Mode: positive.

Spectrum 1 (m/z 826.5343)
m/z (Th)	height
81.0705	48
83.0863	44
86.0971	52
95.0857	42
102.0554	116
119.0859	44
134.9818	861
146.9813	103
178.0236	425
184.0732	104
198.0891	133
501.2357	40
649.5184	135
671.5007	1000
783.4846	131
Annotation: Probably PC 38:7, C46H78NO8P, as [M+Na]+. This ion alone may not settle the call. Retention time: 925 s.
Peak assignments: m/z 81.0705 C6H9+; m/z 83.0863 C6H11+; m/z 86.0971 C5H12N+; m/z 95.0857 C7H11+; m/z 102.0554 C4H8NO2+; m/z 119.0859 C9H11+; m/z 134.9818 CH5NaO4P+; m/z 178.0236 C7H7NaO4+•; m/z 671.5007 C36H73NaO7P+ (C10H5NO lost); m/z 783.4846 C43H71NNaO8P+•

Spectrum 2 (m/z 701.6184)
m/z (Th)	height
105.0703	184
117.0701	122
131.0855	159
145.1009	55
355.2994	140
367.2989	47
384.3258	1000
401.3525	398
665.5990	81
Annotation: Ion formula probably C44H81N2O4+. Class: Fatty Acyls. Retention time: 928 s.
Ranked candidates for C44H80N2O4 [M+H]+: CCCCCCC(O)CCCCCCCCCCC(=O)NCc1cccc(CNC(=O)CCCCCCCCCCC(O)CCCCCC)c1 (42%); something else (58%)
Peak assignments: m/z 105.0703 C8H9+; m/z 117.0701 C9H9+; m/z 131.0855 C10H11+; m/z 145.1009 C11H13+; m/z 665.5990 C44H77N2O2+ (2 H2O lost)

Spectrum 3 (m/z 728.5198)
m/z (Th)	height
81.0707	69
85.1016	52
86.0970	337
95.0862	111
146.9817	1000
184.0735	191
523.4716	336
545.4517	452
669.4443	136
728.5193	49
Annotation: C38H76NNaO8P+; most likely C38H76NO8P as [M+Na]+. No structure assigned. Class: Glycerophospholipids. Retention time: 928 s.
Peak assignments: m/z 81.0707 C6H9+; m/z 85.1016 C6H13+; m/z 86.0970 C5H12N+; m/z 95.0862 C7H11+; m/z 146.9817 C2H5NaO4P+; m/z 523.4716 C31H64NaO4+; m/z 728.5193 C38H76NNaO8P+ precursor

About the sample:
Organism or sample type: Homo sapiens
Mass spectrometer: Exactive (Thermo Scientific)
Study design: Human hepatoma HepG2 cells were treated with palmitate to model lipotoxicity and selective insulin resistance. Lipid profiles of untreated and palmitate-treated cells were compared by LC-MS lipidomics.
Strain: HepG2
Material: hepatoma cells
Extract: chloroform/methanol
Treatment: palmitate
Dataset: MetaboLights MTBLS582 - GNPS Global Analyses of Selective Insulin Resistance in Hepatocytes due to Palmitate Lipotoxicity
Tags: Homo sapiens
MassIVE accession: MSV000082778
